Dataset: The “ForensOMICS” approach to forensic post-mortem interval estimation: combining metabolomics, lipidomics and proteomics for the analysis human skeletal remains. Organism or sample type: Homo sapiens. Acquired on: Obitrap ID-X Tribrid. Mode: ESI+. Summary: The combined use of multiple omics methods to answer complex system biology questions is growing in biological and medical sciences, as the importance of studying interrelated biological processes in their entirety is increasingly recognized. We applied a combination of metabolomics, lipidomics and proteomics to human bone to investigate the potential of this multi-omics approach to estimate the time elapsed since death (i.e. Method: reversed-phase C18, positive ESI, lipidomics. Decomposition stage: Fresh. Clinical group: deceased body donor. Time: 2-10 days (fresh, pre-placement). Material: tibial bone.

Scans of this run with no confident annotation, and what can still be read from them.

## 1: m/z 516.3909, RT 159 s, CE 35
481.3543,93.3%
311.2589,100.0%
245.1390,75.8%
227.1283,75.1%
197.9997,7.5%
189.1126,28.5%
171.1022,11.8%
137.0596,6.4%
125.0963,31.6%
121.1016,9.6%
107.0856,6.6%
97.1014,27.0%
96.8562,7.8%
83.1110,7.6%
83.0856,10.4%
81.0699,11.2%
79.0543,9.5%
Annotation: Tentative composition C28H54NO7+.
Annotated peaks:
m/z 79.0543 C6H7+
m/z 81.0699 C6H9+
m/z 83.0856 C6H11+
m/z 97.1014 C7H13+
m/z 107.0856 C8H11+
m/z 125.0963 C8H13O+
m/z 137.0596 C8H9O2+
m/z 171.1022 C9H15O3+
m/z 189.1126 C9H17O4+
m/z 227.1283 C12H19O4+
m/z 245.1390 C12H21O5+
m/z 311.2589 C19H35O3+
m/z 481.3543 C28H49O6+ loss of H2O + NH3

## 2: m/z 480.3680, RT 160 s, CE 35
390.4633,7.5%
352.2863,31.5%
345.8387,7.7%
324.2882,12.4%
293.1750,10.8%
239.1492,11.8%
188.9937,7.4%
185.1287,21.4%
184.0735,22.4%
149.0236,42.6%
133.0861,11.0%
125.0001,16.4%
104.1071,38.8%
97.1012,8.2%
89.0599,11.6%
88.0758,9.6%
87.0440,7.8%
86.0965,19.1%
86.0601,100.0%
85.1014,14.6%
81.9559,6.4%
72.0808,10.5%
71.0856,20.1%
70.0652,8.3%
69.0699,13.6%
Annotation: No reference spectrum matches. Formula: undetermined. Low-mass fragments fit 133.0861 C6H13O3+, 104.1071 C5H14NO+, 97.1012 C7H13+, 89.0599 C4H9O2+, 88.0758 C4H10NO+, 87.0440 C4H7O2+, 86.0965 C5H12N+, 86.0601 C4H8NO+, 85.1014 C6H13+, 72.0808 C4H10N+, 71.0856 C5H11+, 70.0652 C4H8N+, 69.0699 C5H9+. Possible markers: 104.1071 (choline).

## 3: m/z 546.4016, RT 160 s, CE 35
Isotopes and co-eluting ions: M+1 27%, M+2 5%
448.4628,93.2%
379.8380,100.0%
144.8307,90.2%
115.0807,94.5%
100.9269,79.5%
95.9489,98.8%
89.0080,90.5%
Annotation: Tentative composition C29H56NO8+. A better scan would help confirm this. Much of the strong signal is not assigned to this ion.

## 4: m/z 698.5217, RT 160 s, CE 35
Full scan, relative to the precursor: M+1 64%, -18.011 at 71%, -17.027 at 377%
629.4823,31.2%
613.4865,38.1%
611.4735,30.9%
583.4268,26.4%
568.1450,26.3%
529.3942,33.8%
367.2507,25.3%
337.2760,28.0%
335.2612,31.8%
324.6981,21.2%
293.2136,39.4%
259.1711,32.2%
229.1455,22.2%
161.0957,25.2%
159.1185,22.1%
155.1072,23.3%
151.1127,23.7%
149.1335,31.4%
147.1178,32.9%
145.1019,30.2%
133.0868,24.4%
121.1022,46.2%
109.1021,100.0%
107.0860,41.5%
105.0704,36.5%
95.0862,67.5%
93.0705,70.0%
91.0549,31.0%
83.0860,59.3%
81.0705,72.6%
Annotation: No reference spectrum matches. Formula: undetermined. Low-mass fragments fit 155.1072 C9H15O2+, 145.1019 C11H13+, 107.0860 C8H11+, 105.0704 C8H9+, 95.0862 C7H11+, 93.0705 C7H9+, 91.0549 C7H7+, 83.0860 C6H11+, 81.0705 C6H9+. Possible markers: 91.0549 (benzyl or tropylium).

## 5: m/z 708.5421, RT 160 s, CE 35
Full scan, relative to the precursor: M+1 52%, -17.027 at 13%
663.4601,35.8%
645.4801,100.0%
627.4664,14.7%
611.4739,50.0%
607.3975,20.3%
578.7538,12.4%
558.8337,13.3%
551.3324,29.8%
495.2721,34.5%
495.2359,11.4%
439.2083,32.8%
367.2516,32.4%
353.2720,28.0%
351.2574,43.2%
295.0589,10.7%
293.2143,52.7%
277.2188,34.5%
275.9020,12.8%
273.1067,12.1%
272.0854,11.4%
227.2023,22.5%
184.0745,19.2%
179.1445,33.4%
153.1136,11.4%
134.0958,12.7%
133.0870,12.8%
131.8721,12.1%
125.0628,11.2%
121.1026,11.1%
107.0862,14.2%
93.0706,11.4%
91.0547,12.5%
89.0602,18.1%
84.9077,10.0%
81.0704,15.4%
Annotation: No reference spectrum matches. Formula: undetermined. Low-mass fragments fit 153.1136 C7H13N4+, 107.0862 C8H11+, 93.0706 C7H9+, 91.0547 C7H7+, 89.0602 C4H9O2+, 81.0704 C6H9+. Possible markers: 89.0602 (polyethylene glycol unit).

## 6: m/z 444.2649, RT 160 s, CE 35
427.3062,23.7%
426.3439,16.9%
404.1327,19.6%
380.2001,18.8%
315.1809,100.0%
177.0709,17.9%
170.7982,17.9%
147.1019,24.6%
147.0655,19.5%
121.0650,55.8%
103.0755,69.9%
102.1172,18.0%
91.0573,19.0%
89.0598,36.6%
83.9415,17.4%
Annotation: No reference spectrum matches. Ranked ion formulas (unconfirmed): C19H44NO6P2+, score 0.16. Low-mass fragments fit 147.1019 C7H15O3+, 147.0655 C6H11O4+, 121.0650 C8H9O+, 103.0755 C5H11O2+, 89.0598 C4H9O2+. Possible markers: 89.0598 (polyethylene glycol unit). The spectrum may be mixed.

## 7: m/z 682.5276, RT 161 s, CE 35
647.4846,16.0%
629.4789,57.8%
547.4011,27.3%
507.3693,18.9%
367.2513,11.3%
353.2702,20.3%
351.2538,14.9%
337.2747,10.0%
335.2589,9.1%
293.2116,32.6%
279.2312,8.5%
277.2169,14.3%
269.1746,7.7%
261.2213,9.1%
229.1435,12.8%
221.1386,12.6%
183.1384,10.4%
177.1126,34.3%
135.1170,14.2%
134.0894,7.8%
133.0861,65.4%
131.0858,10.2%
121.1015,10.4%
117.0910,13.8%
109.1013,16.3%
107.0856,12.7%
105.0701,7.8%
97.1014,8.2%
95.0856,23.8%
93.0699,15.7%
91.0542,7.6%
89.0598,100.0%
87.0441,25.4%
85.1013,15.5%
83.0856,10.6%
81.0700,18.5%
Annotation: Likely formula C39H68O8 ([M+NH4]+, ion C39H72NO8+). This ion alone may not settle the call. The spectrum may be mixed.
Annotated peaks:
m/z 81.0700 C6H9+
m/z 83.0856 C6H11+
m/z 85.1013 C6H13+
m/z 87.0441 C4H7O2+
m/z 91.0542 C7H7+
m/z 93.0699 C7H9+
m/z 95.0856 C7H11+
m/z 97.1014 C7H13+
m/z 105.0701 C8H9+
m/z 107.0856 C8H11+
m/z 109.1013 C8H13+
m/z 117.0910 C6H13O2+
m/z 131.0858 C10H11+
m/z 183.1384 C11H19O2+
m/z 229.1435 C12H21O4+
m/z 261.2213 C18H29O+
m/z 269.1746 C15H25O4+
m/z 277.2169 C18H29O2+
m/z 279.2312 C18H31O2+
m/z 293.2116 C18H29O3+
m/z 335.2589 C21H35O3+
m/z 337.2747 C21H37O3+
m/z 351.2538 C21H35O4+
m/z 353.2702 C21H37O4+
m/z 367.2513 C24H33NO2+•
m/z 507.3693 C30H51O6+
m/z 629.4789 C39H65O6+ loss of 2 H2O + NH3

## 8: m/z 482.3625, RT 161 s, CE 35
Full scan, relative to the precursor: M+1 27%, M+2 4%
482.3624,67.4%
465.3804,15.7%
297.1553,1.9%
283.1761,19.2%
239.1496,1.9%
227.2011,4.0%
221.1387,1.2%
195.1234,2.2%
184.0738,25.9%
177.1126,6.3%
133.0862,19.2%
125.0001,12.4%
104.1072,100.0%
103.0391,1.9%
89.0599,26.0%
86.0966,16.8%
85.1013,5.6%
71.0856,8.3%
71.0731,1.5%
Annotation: A weak lead: LPC O-16:0, C24H52NO6P, [M+H]+.
Annotated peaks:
m/z 71.0856 C5H11+
m/z 85.1013 C6H13+
m/z 86.0966 C5H12N+
m/z 104.1072 C5H14NO+
m/z 125.0001 C2H6O4P+
m/z 184.0738 C5H15NO4P+
m/z 482.3624 C24H53NO6P+ precursor

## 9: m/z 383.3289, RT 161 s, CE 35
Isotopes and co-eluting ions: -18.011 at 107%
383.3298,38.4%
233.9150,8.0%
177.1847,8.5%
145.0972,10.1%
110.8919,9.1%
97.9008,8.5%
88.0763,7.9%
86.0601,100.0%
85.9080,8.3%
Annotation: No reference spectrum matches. Ranked ion formulas (unconfirmed): C22H43N2O3+, score 0.19. Low-mass fragments fit 145.0972 C6H13N2O2+, 88.0763 C4H10NO+, 86.0601 C4H8NO+.

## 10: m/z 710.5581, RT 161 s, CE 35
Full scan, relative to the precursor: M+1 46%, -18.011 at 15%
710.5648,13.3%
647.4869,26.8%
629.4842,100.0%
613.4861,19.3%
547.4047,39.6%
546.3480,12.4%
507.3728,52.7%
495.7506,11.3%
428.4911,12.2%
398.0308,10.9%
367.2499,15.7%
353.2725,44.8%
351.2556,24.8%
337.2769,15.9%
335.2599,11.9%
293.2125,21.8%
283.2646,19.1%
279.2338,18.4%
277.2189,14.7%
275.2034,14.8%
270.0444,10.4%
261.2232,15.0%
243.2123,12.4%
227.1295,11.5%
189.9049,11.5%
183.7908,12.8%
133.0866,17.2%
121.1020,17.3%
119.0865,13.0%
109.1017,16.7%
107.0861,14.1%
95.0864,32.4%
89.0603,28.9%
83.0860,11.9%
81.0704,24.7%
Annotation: Tentative composition C41H76NO8+. A better scan would help confirm this.
Annotated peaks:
m/z 81.0704 C6H9+
m/z 83.0860 C6H11+
m/z 95.0864 C7H11+
m/z 107.0861 C8H11+
m/z 109.1017 C8H13+
m/z 119.0865 C9H11+
m/z 283.2646 C18H35O2+
m/z 293.2125 C18H29O3+
m/z 335.2599 C24H33N+•
m/z 337.2769 C24H35N+•
m/z 351.2556 C24H33NO+•
m/z 353.2725 C24H35NO+•
m/z 367.2499 C24H33NO2+•
m/z 647.4869 C39H67O7+ loss of C2H9NO
m/z 710.5648 C41H76NO8+ precursor

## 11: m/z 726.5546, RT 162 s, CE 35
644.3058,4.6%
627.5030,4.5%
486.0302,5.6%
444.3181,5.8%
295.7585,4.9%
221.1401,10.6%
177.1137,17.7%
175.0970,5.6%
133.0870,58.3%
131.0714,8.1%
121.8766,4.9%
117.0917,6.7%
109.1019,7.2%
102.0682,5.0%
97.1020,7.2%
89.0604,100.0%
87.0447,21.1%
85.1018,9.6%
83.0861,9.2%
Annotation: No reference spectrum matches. Formula: undetermined. Low-mass fragments fit 117.0917 C6H13O2+, 109.1019 C8H13+, 89.0604 C4H9O2+, 87.0447 C4H7O2+, 85.1018 C6H13+, 83.0861 C6H11+. Possible markers: 89.0604 (polyethylene glycol unit). The spectrum may be mixed.

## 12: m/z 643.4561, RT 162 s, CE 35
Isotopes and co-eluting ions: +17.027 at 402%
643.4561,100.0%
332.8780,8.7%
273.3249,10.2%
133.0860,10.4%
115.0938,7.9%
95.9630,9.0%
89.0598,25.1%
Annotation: Tentative composition C37H64NaO7+. This ion alone may not settle the call.

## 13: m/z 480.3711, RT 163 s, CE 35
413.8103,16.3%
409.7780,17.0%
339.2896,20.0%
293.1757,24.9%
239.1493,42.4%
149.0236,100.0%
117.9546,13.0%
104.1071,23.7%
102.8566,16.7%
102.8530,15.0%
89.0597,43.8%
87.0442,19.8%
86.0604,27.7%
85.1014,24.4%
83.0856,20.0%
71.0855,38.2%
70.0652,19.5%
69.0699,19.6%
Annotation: Tentative composition C28H50NO5+. A better scan would help confirm this. The spectrum may be mixed.
Annotated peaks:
m/z 69.0699 C5H9+
m/z 71.0855 C5H11+
m/z 83.0856 C6H11+
m/z 85.1014 C6H13+
m/z 87.0442 C4H7O2+
m/z 149.0236 C8H5O3+
m/z 293.1757 C17H25O4+
m/z 339.2896 C21H39O3+

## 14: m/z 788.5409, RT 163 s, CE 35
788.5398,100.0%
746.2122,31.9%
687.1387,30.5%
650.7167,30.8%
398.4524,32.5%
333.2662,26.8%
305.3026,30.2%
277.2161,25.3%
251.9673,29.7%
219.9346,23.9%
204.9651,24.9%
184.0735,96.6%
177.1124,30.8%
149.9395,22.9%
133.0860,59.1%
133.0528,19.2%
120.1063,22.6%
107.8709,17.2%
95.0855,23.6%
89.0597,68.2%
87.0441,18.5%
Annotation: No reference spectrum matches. Formula: undetermined. Low-mass fragments fit 133.0860 C6H13O3+, 95.0855 C7H11+, 89.0597 C4H9O2+, 87.0441 C4H7O2+. Possible markers: 133.0860 (polyethylene glycol unit), 89.0597 (polyethylene glycol unit).

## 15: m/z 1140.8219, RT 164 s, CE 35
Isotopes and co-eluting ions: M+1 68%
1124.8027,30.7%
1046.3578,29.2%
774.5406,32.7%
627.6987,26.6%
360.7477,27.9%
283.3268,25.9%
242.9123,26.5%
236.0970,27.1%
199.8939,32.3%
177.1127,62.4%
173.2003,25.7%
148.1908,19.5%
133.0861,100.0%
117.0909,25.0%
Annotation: Tentatively Polyethylene glycol cetyl ether, CCCCCCCCCCCCCCCCOCCOCCOCCOCCOCCOCCOCCOCCOCCOCCOCCOCCOCCOCCOCCOCCOCCOCCOCCOCCO or a related isomer (C56H114O21, [M+NH4]+).

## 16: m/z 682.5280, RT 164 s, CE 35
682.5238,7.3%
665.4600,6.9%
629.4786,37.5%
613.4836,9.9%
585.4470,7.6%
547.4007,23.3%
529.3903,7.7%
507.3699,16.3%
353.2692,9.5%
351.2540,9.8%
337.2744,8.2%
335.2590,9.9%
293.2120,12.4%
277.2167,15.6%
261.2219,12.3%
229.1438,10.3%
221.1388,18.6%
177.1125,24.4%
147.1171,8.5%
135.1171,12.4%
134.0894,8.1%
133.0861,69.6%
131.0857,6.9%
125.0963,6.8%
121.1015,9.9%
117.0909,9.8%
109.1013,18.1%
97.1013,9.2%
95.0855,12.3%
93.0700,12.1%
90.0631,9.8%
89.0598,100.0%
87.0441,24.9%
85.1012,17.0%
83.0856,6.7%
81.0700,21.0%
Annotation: Likely formula C39H68O8 ([M+NH4]+, ion C39H72NO8+). This ion alone may not settle the call. The spectrum may be mixed.
Annotated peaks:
m/z 81.0700 C6H9+
m/z 83.0856 C6H11+
m/z 85.1012 C6H13+
m/z 87.0441 C4H7O2+
m/z 93.0700 C7H9+
m/z 95.0855 C7H11+
m/z 97.1013 C7H13+
m/z 109.1013 C8H13+
m/z 117.0909 C6H13O2+
m/z 125.0963 C8H13O+
m/z 131.0857 C10H11+
m/z 147.1171 C11H15+
m/z 229.1438 C12H21O4+
m/z 261.2219 C18H29O+
m/z 277.2167 C18H29O2+
m/z 293.2120 C18H29O3+
m/z 335.2590 C21H35O3+
m/z 337.2744 C21H37O3+
m/z 351.2540 C21H35O4+
m/z 353.2692 C21H37O4+
m/z 507.3699 C30H51O6+
m/z 629.4786 C39H65O6+ loss of 2 H2O + NH3
m/z 682.5238 C39H72NO8+ precursor
